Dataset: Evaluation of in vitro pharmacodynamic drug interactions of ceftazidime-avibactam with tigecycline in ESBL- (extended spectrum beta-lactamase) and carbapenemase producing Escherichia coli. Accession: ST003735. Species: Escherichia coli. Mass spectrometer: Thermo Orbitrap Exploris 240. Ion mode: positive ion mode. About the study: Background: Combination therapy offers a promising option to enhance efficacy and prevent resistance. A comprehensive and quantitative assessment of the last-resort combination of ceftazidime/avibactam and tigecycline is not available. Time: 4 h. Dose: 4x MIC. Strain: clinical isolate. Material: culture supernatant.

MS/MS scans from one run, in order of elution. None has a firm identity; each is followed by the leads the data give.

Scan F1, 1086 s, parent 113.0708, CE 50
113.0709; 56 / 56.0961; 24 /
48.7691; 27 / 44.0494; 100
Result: C5H9N2O+; most likely C5H8N2O as [M+H]+. No structure assigned. This scan alone may not settle the call.
Fragment ions: 113.0709 precursor; 44.0494 C2H6N+ (loss of C3H3NO)
Structure candidates for C5H8N2O [M+H]+, most likely first: 2,4-dimethyl-1,2-dihydroimidazol-5-one, CC1=NC(C)NC1=O, p=21%; 1,2-dimethylimidazol-4-ol, Cc1nc(O)cn1C, p=6%; other, p=73%

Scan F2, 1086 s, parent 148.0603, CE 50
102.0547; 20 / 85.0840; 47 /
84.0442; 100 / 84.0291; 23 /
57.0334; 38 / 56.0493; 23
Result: [M+H]+ of C5H9NO4, probably glutamic acid, NC(CCC(=O)O)C(=O)O. Class: Carboxylic acids and derivatives. The spectrum may be mixed.
Fragment ions: 102.0547 C4H8NO2+ (loss of CH2O2); 84.0442 C4H6NO+ (loss of CH2O2 + H2O); 57.0334 C3H5O+ (loss of C2H5NO3); 56.0493 C3H6N+ (loss of C2H4O4)
Structure candidates for C5H9NO4 [M+H]+, most likely first: glutamic acid, NC(CCC(=O)O)C(=O)O, p=85%; other, p=15%

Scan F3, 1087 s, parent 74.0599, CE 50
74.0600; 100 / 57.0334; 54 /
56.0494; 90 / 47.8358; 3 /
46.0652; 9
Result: C3H8NO+; most likely C3H7NO as [M+H]+. No structure assigned.
Fragment ions: 74.0600 precursor; 57.0334 C3H5O+ (loss of NH3); 56.0494 C3H6N+ (loss of H2O); 46.0652 C2H8N+ (loss of CO)
Structure candidates for C3H7NO [M+H]+, most likely first: Aminoacetone, CC(=O)CN, p=39%; Propanamide, CCC(N)=O, p=9%; 2-aminoprop-2-en-1-ol, C=C(N)CO, p=3%; other, p=49%

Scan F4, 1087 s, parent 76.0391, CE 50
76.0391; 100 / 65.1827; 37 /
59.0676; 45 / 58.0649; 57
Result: Tentative composition C2H6NO2+.

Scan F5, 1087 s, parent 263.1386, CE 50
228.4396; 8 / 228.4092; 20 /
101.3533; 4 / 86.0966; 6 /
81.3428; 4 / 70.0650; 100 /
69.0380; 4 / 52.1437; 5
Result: Tentative composition C14H19N2O3+.
Fragment ions: 86.0966 C5H12N+ (loss of C9H7NO3); 70.0650 C4H8N+ (loss of C10H11NO3)
Structure candidates for C14H18N2O3 [M+H]+, most likely first: Prolylyphenylalanine, O=C(O)C(Cc1ccccc1)NC(=O)C1CCCN1, p=27%; other, p=73%

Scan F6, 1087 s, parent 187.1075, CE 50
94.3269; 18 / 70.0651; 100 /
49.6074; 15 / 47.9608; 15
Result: C8H15N2O3+; most likely C8H14N2O3 as [M+H]+. No structure assigned. Class: Carboxylic acids and derivatives. This scan alone may not settle the call.
Fragment ions: 70.0651 C4H8N+ (loss of C4H7NO3)
Structure candidates for C8H14N2O3 [M+H]+, most likely first: Alanyl-proline, CC(N)C(=O)N1CCCC1C(=O)O, p=31%; Methyl prolylglycinate, COC(=O)CNC(=O)C1CCCN1, p=4%; other, p=65%

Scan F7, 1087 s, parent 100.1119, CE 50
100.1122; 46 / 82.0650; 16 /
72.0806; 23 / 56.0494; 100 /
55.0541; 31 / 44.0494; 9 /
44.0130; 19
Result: C6H14N+; most likely C6H13N as [M+H]+. No structure assigned. The spectrum may be mixed.
Fragment ions: 100.1122 precursor; 72.0806 C4H10N+ (loss of C2H4); 56.0494 C3H6N+ (loss of C3H8); 55.0541 C4H7+ (loss of C2H7N); 44.0494 C2H6N+ (loss of C4H8)
Structure candidates for C6H13N [M+H]+, most likely first: Cyclohexylamine, NC1CCCCC1, p=5%; 4-Methylpiperidine, CC1CCNCC1, p=5%; Hexamethyleneimine, C1CCCNCC1, p=4%; other, p=86%

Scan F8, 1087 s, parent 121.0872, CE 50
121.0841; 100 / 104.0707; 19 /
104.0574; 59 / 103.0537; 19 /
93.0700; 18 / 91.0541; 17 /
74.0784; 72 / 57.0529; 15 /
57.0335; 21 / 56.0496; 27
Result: Small ions: 93.0700 C7H9+, 91.0541 C7H7+, 56.0496 C3H6N+. The spectrum may be mixed.

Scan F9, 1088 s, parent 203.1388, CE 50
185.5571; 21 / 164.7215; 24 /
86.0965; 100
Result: C9H19N2O3+; most likely C9H18N2O3 as [M+H]+. No structure assigned. Class: Carboxylic acids and derivatives. This scan alone may not settle the call.
Fragment ions: 86.0965 C5H12N+ (loss of C4H7NO3)
Structure candidates for C9H18N2O3 [M+H]+, most likely first: Ala-Leu, CC(C)CC(NC(=O)C(C)N)C(=O)O, p=33%; Ala-Ile, CCC(C)C(NC(=O)C(C)N)C(=O)O, p=5%; Leu-ala, CC(C)CC(N)C(=O)NC(C)C(=O)O, p=4%; other, p=58%

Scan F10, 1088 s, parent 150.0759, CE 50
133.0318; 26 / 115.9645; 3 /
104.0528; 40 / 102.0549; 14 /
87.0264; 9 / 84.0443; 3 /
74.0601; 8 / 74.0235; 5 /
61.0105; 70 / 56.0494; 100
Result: C5H12NO4+; most likely C5H11NO4 as [M+H]+. No structure assigned. Some main peaks are unassigned, so the spectrum may be mixed. The spectrum may be mixed.

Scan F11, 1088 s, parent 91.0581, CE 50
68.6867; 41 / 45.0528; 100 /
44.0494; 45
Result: Composition C3H8NO2+; not identified further. The selected precursor is its M+1 isotope peak.

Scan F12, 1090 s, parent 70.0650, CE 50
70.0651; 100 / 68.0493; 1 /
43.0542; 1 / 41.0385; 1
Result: Composition C4H8N+; not identified further.
Fragment ions: 70.0651 precursor; 43.0542 C3H7+ (loss of HCN); 41.0385 C3H5+ (loss of CH3N)

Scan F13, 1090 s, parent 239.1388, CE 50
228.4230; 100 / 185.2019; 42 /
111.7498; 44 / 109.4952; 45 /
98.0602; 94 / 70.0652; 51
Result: Composition C12H19N2O3+; not identified further. Some main peaks are unassigned, so the spectrum may be mixed.

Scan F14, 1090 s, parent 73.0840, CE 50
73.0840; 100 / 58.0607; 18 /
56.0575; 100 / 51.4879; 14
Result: Composition C4H10N+; not identified further. The selected precursor is its M+1 isotope peak.

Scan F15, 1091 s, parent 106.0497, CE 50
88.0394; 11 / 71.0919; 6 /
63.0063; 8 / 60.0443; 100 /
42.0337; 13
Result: [M+H]+ of C3H7NO3, probably SERINE, NC(CO)C(=O)O. Class: Carboxylic acids and derivatives.
Fragment ions: 88.0394 C3H6NO2+ (loss of H2O); 60.0443 C2H6NO+ (loss of CH2O2); 42.0337 C2H4N+ (loss of CH2O2 + H2O)
Structure candidates for C3H7NO3 [M+H]+, most likely first: SERINE, NC(CO)C(=O)O, p=72%; other, p=28%

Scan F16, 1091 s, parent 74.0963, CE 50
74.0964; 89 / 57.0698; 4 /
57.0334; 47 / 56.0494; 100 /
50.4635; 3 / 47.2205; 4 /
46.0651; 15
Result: C4H12N+; most likely C4H11N as [M+H]+. No structure assigned. The spectrum may be mixed.

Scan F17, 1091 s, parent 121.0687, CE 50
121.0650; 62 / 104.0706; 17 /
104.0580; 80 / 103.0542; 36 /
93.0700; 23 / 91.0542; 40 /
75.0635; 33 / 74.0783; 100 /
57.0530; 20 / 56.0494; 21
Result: Composition C4H10NO3+; not identified further. The selected precursor is its M+1 isotope peak. The spectrum may be mixed.

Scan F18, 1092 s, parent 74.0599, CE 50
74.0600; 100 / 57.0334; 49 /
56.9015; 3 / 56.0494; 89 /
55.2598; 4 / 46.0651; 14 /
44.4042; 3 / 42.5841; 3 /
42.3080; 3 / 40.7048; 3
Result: C3H8NO+; most likely C3H7NO as [M+H]+. No structure assigned.
Fragment ions: 74.0600 precursor; 57.0334 C3H5O+ (loss of NH3); 56.0494 C3H6N+ (loss of H2O); 46.0651 C2H8N+ (loss of CO)
Structure candidates for C3H7NO [M+H]+, most likely first: Aminoacetone, CC(=O)CN, p=39%; Propanamide, CCC(N)=O, p=9%; 2-aminoprop-2-en-1-ol, C=C(N)CO, p=3%; other, p=49%

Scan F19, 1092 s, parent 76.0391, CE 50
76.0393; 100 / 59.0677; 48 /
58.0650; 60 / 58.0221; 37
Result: Tentative composition C2H6NO2+. Some main peaks are unassigned, so the spectrum may be mixed.

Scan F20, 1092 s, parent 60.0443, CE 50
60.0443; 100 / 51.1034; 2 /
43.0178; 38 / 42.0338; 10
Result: Composition C2H6NO+; not identified further. Class: Carboximidic acids and derivatives. May be an in-source fragment.
Fragment ions: 60.0443 precursor; 43.0178 C2H3O+ (loss of NH3); 42.0338 C2H4N+ (loss of H2O)

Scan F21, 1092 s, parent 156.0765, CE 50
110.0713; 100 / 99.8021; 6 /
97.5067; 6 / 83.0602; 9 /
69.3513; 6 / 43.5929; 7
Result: histidine, NC(Cc1c[nH]cn1)C(=O)O; C6H9N3O2, [M+H]+. No standard was run. Class: Carboxylic acids and derivatives.
Fragment ions: 110.0713 C5H8N3+ histidine immonium; 83.0602 C4H7N2+ (piece *Cc1c[nH]cn1)
Structure candidates for C6H9N3O2 [M+H]+, most likely first: histidine, NC(Cc1c[nH]cn1)C(=O)O, p=95%; other, p=5%

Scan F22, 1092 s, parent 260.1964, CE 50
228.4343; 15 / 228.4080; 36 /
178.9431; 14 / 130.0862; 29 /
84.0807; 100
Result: Tentative composition C12H26N3O3+. Class: Carboxylic acids and derivatives.
Fragment ions: 130.0862 C6H12NO2+ (loss of C6H14N2O); 84.0807 C5H10N+ (loss of C7H16N2O3)
Structure candidates for C12H25N3O3 [M+H]+, most likely first: H-Lys-Leu-OH, CC(C)CC(NC(=O)C(N)CCCCN)C(=O)O, p=15%; other, p=85%

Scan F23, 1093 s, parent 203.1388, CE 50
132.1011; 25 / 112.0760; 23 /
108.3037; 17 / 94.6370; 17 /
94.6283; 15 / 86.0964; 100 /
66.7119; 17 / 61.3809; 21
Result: C9H19N2O3+; most likely C9H18N2O3 as [M+H]+. No structure assigned. Class: Carboxylic acids and derivatives.
Fragment ions: 132.1011 C6H14NO2+ (loss of C3H5NO); 112.0760 C6H10NO+ (loss of C3H9NO2); 86.0964 C5H12N+ (loss of C4H7NO3)
Structure candidates for C9H18N2O3 [M+H]+, most likely first: Ala-Leu, CC(C)CC(NC(=O)C(C)N)C(=O)O, p=34%; Ala-Ile, CCC(C)C(NC(=O)C(C)N)C(=O)O, p=4%; other, p=62%

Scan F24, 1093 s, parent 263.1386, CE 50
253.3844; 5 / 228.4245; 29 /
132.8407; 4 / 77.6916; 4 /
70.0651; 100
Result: C14H19N2O3+; most likely C14H18N2O3 as [M+H]+. No structure assigned. This scan alone may not settle the call.
Fragment ions: 70.0651 C4H8N+ (loss of C10H11NO3)
Structure candidates for C14H18N2O3 [M+H]+, most likely first: Prolylyphenylalanine, O=C(O)C(Cc1ccccc1)NC(=O)C1CCCN1, p=29%; other, p=71%

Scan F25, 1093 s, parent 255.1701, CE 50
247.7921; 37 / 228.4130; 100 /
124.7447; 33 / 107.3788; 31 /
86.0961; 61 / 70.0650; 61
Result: Tentative composition C13H23N2O3+. Some main peaks are unassigned, so the spectrum may be mixed.

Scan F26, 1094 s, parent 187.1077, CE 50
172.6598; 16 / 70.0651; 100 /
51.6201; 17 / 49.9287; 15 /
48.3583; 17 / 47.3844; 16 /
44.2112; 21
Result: C8H15N2O3+; most likely C8H14N2O3 as [M+H]+. No structure assigned. Some main peaks are unassigned, so the spectrum may be mixed.

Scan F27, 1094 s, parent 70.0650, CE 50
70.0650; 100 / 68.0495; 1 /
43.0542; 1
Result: Composition C4H8N+; not identified further.
Fragment ions: 70.0650 precursor; 43.0542 C3H7+ (loss of HCN)

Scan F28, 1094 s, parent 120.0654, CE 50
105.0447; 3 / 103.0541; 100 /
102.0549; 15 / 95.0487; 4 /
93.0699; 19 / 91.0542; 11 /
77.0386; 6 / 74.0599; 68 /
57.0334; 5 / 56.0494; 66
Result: Composition C4H10NO3+; not identified further. Class: Carboxylic acids and derivatives.
Fragment ions: 102.0549 C4H8NO2+ (loss of H2O); 74.0599 C3H8NO+ (loss of CH2O2); 57.0334 C3H5O+ (loss of CH5NO2); 56.0494 C3H6N+ (loss of CH2O2 + H2O)

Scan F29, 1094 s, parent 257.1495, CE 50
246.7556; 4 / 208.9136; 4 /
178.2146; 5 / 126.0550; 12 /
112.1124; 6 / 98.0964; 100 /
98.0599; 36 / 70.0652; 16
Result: C12H21N2O4+; most likely C12H20N2O4 as [M+H]+. No structure assigned. Class: Carboxylic acids and derivatives.
Fragment ions: 126.0550 C6H8NO2+ (loss of C6H13NO2); 112.1124 C7H14N+ (loss of C5H7NO4); 98.0964 C6H12N+ (loss of C6H9NO4); 98.0599 C5H8NO+ (loss of C7H13NO3); 70.0652 C4H8N+ (loss of C8H13NO4)
Structure candidates for C12H20N2O4 [M+H]+, most likely first: CCC(C)C(NC(=O)CN1CCCC1=O)C(=O)O, p=10%; CC(C)CC(NC(=O)C1CCCN1C=O)C(=O)O (in silico), p=6%; CCC(C)C(NC(=O)C1CCCN1C=O)C(=O)O (in silico), p=5%; CC(C)CC(NC(=O)CN1CCCC1=O)C(=O)O, p=3%; other, p=76%

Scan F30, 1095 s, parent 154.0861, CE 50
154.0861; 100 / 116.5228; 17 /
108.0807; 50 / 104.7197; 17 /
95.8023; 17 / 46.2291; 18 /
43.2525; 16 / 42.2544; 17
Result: Composition C8H12NO2+; not identified further. This scan alone may not settle the call.

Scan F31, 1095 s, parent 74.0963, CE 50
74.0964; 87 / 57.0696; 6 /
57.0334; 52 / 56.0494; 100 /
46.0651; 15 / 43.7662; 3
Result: C4H12N+; most likely C4H11N as [M+H]+. No structure assigned. The spectrum may be mixed.

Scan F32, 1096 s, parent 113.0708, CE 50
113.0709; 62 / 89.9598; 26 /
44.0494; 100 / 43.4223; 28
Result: C5H9N2O+; most likely C5H8N2O as [M+H]+. No structure assigned. This scan alone may not settle the call.
Fragment ions: 113.0709 precursor; 44.0494 C2H6N+ (loss of C3H3NO)
Structure candidates for C5H8N2O [M+H]+, most likely first: 2,4-dimethyl-1,2-dihydroimidazol-5-one, CC1=NC(C)NC1=O, p=21%; 1,2-dimethylimidazol-4-ol, Cc1nc(O)cn1C, p=6%; other, p=73%

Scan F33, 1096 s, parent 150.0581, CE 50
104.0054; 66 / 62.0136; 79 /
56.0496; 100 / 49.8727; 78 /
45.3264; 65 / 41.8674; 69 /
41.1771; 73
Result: C5H12NO2S+; most likely C5H11NO2S as [M+H]+. No structure assigned. Some main peaks are unassigned, so the spectrum may be mixed.

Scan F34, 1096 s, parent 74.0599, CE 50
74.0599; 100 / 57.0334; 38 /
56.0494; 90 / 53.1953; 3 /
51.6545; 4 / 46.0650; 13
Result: C3H8NO+; most likely C3H7NO as [M+H]+. No structure assigned.
Fragment ions: 74.0599 precursor; 57.0334 C3H5O+ (loss of NH3); 56.0494 C3H6N+ (loss of H2O); 46.0650 C2H8N+ (loss of CO)
Structure candidates for C3H7NO [M+H]+, most likely first: Aminoacetone, CC(=O)CN, p=39%; Propanamide, CCC(N)=O, p=9%; 2-aminoprop-2-en-1-ol, C=C(N)CO, p=3%; other, p=49%
